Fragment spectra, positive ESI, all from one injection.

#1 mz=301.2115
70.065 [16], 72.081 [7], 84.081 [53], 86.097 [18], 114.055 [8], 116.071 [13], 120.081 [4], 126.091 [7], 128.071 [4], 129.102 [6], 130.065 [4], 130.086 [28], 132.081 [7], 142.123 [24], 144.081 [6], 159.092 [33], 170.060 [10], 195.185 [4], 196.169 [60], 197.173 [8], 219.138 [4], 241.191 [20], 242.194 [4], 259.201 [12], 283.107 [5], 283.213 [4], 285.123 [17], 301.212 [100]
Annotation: Assigned ions: 241.191 C13H25N2O2+, 196.169 C12H22NO+, 159.092 C10H11N2+, 142.123 C8H16NO+, 130.086 C6H12NO2+, 84.081 C5H10N+. Ion C15H29N2O4+, likely [M+H]+ of C15H28N2O4; structure open. Elutes at 120 s.
Possible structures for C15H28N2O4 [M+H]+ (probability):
  CCCCCCC(=O)NCCCCC(NC(C)=O)C(=O)O (in silico) 0.15
  CCCCCCC(=O)NC(CCCCNC(C)=O)C(=O)O (in silico) 0.03
  not listed 0.82

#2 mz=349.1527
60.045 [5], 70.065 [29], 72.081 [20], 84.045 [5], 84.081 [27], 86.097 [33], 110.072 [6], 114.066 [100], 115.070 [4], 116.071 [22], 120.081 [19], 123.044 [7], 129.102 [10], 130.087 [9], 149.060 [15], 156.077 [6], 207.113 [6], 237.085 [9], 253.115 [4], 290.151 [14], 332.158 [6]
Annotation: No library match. Formula: undetermined. Low-mass fragments fit 116.071 C5H10NO2+, 86.097 C5H12N+, 84.081 C5H10N+, 72.081 C4H10N+, 70.065 C4H8N+. Commonly read as 86.097 (leucine or isoleucine immonium), 84.081 (lysine or pipecolate immonium), 70.065 (proline immonium), though other structures fit. Elutes at 123 s.

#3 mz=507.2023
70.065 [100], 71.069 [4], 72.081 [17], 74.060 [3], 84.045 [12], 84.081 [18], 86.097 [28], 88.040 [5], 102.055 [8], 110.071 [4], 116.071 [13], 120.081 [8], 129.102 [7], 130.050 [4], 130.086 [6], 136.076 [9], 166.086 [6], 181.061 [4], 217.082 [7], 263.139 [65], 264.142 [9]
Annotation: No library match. Formula: undetermined. Low-mass fragments fit 116.071 C5H10NO2+, 86.097 C5H12N+, 84.081 C5H10N+, 72.081 C4H10N+, 70.065 C4H8N+. Commonly read as 86.097 (leucine or isoleucine immonium), 84.081 (lysine or pipecolate immonium), 70.065 (proline immonium), though other structures fit. Elutes at 124 s.

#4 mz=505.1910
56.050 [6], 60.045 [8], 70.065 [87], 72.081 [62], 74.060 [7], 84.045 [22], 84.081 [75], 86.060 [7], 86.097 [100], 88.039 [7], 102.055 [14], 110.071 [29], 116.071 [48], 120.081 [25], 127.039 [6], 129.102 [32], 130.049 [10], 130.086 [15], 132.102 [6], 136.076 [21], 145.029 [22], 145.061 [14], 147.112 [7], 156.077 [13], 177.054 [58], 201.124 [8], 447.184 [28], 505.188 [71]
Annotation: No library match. Formula: undetermined. Low-mass fragments fit 116.071 C5H10NO2+, 86.097 C5H12N+, 84.081 C5H10N+, 72.081 C4H10N+, 70.065 C4H8N+. Commonly read as 86.097 (leucine or isoleucine immonium), 84.081 (lysine or pipecolate immonium), 70.065 (proline immonium), though other structures fit. Elutes at 131 s.

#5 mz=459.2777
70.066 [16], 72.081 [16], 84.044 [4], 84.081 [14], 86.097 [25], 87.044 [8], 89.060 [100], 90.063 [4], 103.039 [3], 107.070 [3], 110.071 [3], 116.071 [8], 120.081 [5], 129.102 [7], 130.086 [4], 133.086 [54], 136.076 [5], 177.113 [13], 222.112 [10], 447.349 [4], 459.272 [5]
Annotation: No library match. Formula: undetermined. Low-mass fragments fit 89.060 C4H9O2+, 86.097 C5H12N+, 84.081 C5H10N+, 72.081 C4H10N+, 70.066 C4H8N+. Commonly read as 89.060 (polyethylene glycol unit), 86.097 (leucine or isoleucine immonium), 70.066 (proline immonium), though other structures fit. Elutes at 136 s.

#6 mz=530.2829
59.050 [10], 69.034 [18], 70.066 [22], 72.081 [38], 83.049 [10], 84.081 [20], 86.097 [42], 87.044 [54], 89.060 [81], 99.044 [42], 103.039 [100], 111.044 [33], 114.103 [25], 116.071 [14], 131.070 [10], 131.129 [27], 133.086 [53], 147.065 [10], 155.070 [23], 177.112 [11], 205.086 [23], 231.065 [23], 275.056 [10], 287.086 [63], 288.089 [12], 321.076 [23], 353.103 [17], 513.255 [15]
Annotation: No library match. Ranked ion formulas (unconfirmed): C26H41N3NaO7+, score 0.12. Losses from the precursor: NH3 to 513.255. Low-mass fragments fit 103.039 C4H7O3+, 99.044 C5H7O2+, 89.060 C4H9O2+, 87.044 C4H7O2+, 86.097 C5H12N+. Commonly read as 89.060 (polyethylene glycol unit), 86.097 (leucine or isoleucine immonium), though other structures fit. Elutes at 136 s.

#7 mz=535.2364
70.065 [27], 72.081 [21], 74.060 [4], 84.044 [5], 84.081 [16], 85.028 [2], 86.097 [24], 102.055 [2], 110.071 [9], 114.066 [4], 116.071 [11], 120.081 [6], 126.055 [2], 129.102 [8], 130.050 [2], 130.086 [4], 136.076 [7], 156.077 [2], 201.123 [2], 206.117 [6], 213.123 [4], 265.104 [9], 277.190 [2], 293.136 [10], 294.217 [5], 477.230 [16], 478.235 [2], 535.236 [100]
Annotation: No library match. Formula: undetermined. Low-mass fragments fit 116.071 C5H10NO2+, 86.097 C5H12N+, 84.081 C5H10N+, 72.081 C4H10N+, 70.065 C4H8N+. Commonly read as 86.097 (leucine or isoleucine immonium), 84.081 (lysine or pipecolate immonium), 70.065 (proline immonium), though other structures fit. Elutes at 136 s.

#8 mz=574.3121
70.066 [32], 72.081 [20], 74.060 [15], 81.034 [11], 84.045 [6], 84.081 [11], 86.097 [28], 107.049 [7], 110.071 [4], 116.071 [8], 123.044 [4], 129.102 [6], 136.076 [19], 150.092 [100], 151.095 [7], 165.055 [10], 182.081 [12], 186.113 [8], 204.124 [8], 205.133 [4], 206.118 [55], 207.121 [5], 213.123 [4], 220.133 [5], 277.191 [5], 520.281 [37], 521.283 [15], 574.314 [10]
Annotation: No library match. Ranked ion formulas (unconfirmed): C30H44N3O8+, score 0.09. Losses from the precursor: 3 H2O to 520.281. Low-mass fragments fit 150.092 C9H12NO+, 136.076 C8H10NO+, 86.097 C5H12N+, 72.081 C4H10N+, 70.066 C4H8N+. Commonly read as 136.076 (tyrosine immonium), 86.097 (leucine or isoleucine immonium), 70.066 (proline immonium), though other structures fit. Elutes at 137 s.

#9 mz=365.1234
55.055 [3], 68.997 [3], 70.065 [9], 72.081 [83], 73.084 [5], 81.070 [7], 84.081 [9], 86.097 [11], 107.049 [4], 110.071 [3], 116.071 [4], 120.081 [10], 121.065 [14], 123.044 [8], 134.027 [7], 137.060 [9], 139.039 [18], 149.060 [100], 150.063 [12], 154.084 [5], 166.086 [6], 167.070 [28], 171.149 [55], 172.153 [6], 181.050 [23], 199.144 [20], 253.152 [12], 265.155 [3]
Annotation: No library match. Formula: undetermined. Low-mass fragments fit 171.149 C9H19N2O+, 139.039 C7H7O3+, 121.065 C8H9O+, 86.097 C5H12N+, 72.081 C4H10N+. Elutes at 138 s.

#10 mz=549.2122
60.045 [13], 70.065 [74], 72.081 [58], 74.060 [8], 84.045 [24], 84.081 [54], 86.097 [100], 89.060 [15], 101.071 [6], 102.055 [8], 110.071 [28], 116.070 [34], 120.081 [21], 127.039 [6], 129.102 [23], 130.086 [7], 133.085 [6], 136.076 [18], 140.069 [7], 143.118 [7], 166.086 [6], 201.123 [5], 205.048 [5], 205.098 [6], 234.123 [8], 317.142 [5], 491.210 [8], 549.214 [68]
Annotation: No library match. Formula: undetermined. Low-mass fragments fit 116.070 C5H10NO2+, 86.097 C5H12N+, 84.081 C5H10N+, 72.081 C4H10N+, 70.065 C4H8N+. Commonly read as 86.097 (leucine or isoleucine immonium), 84.081 (lysine or pipecolate immonium), 70.065 (proline immonium), though other structures fit. Elutes at 139 s.

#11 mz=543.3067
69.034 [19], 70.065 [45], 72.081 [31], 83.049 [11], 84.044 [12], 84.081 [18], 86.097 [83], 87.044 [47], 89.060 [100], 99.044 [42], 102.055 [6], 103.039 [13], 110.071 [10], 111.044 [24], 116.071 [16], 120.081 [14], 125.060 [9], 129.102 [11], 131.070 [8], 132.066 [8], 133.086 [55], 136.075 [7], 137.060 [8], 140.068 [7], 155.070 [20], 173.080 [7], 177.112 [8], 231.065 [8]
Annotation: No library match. Ranked ion formulas (unconfirmed): C30H43N2O7+, score 0.31. Low-mass fragments fit 99.044 C5H7O2+, 89.060 C4H9O2+, 87.044 C4H7O2+, 86.097 C5H12N+, 70.065 C4H8N+. Commonly read as 89.060 (polyethylene glycol unit), 86.097 (leucine or isoleucine immonium), 70.065 (proline immonium), though other structures fit. Elutes at 140 s.

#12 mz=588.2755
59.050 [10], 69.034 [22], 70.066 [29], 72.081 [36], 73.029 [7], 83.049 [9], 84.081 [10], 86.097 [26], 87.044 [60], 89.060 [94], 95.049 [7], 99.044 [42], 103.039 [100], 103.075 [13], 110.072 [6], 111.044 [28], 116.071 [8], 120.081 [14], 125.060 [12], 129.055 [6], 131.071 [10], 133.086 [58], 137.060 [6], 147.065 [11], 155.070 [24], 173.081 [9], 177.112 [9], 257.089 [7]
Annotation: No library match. Formula: undetermined. Low-mass fragments fit 103.039 C4H7O3+, 99.044 C5H7O2+, 89.060 C4H9O2+, 87.044 C4H7O2+, 72.081 C4H10N+. Commonly read as 89.060 (polyethylene glycol unit), though other structures fit. Elutes at 145 s.

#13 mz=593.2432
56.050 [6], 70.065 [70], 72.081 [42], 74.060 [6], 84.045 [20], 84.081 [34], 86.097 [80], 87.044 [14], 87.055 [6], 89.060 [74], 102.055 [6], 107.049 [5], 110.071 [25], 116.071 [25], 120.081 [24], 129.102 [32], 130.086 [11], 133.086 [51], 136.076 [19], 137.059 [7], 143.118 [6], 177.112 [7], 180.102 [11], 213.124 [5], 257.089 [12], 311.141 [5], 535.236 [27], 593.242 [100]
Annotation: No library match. Formula: undetermined. Low-mass fragments fit 89.060 C4H9O2+, 86.097 C5H12N+, 84.081 C5H10N+, 72.081 C4H10N+, 70.065 C4H8N+. Commonly read as 89.060 (polyethylene glycol unit), 84.081 (lysine or pipecolate immonium), 70.065 (proline immonium), though other structures fit. Elutes at 145 s.

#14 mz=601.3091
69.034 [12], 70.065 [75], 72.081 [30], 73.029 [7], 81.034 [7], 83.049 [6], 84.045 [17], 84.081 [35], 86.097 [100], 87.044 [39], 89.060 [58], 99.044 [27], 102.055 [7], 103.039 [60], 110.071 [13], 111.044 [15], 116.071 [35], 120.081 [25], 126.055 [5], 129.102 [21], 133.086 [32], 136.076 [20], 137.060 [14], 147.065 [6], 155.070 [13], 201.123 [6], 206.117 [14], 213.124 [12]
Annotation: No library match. Formula: undetermined. Low-mass fragments fit 103.039 C4H7O3+, 89.060 C4H9O2+, 87.044 C4H7O2+, 86.097 C5H12N+, 70.065 C4H8N+. Commonly read as 89.060 (polyethylene glycol unit), 86.097 (leucine or isoleucine immonium), 70.065 (proline immonium), though other structures fit. Elutes at 149 s.

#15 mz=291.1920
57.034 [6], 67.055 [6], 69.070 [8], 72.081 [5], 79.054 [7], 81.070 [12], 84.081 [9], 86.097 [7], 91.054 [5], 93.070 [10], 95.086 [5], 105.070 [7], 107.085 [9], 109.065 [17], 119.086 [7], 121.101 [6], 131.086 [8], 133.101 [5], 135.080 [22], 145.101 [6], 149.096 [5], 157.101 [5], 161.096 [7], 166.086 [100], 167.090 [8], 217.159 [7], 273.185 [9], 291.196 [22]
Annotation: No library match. Ranked ion formulas (unconfirmed): C13H27N2O5+, score 0.09. Low-mass fragments fit 109.065 C7H9O+, 107.085 C8H11+, 93.070 C7H9+, 84.081 C5H10N+, 81.070 C6H9+. Elutes at 152 s.

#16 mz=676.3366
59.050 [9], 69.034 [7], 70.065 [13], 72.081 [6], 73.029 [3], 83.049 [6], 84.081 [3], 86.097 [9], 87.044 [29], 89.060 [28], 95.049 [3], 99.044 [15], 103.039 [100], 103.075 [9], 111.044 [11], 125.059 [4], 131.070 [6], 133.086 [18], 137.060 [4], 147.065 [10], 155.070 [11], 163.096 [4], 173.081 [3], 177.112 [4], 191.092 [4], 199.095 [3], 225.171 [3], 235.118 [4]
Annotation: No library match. Ranked ion formulas (unconfirmed): C28H54NO17+, score 0.77. Low-mass fragments fit 111.044 C6H7O2+, 103.039 C4H7O3+, 89.060 C4H9O2+, 87.044 C4H7O2+, 70.065 C4H8N+. Commonly read as 89.060 (polyethylene glycol unit), though other structures fit. Elutes at 155 s.

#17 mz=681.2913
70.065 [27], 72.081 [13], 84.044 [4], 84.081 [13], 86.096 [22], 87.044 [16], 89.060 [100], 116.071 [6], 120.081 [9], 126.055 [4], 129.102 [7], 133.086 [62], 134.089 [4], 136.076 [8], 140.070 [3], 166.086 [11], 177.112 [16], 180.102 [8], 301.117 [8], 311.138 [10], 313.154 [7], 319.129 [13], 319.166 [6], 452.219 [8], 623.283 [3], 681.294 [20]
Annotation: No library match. Ranked ion formulas (unconfirmed): C25H49N2O19+, score 0.22. Low-mass fragments fit 89.060 C4H9O2+, 87.044 C4H7O2+, 86.096 C5H12N+, 72.081 C4H10N+, 70.065 C4H8N+. Commonly read as 89.060 (polyethylene glycol unit), 86.096 (leucine or isoleucine immonium), 70.065 (proline immonium), though other structures fit. Elutes at 156 s.

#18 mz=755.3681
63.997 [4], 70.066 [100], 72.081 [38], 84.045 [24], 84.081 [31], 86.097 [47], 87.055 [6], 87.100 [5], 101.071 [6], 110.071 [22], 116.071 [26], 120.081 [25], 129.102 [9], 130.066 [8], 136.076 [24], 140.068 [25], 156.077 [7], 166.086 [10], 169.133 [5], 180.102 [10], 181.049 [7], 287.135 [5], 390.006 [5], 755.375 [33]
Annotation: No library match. Formula: undetermined. Low-mass fragments fit 116.071 C5H10NO2+, 86.097 C5H12N+, 84.081 C5H10N+, 72.081 C4H10N+, 70.066 C4H8N+. Commonly read as 86.097 (leucine or isoleucine immonium), 84.081 (lysine or pipecolate immonium), 70.066 (proline immonium), though other structures fit. Elutes at 162 s.

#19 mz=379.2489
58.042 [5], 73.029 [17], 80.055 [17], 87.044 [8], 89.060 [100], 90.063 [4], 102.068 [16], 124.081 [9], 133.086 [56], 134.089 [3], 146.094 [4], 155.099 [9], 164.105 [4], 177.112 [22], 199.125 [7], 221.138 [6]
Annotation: Ion formula probably C22H35O5+. Elutes at 164 s.

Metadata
Species: Mus musculus
Acquired on: Q Exactive
Study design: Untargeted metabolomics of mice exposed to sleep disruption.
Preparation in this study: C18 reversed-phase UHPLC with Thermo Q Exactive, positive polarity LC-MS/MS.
Strain: C57BL/6N
Method: C18 reversed-phase UHPLC, positive mode, Q Exactive
Treatment: sleep disruption (group not specified)
Project: ONR MouseStudy
Keywords: Sleep disruption
Accession: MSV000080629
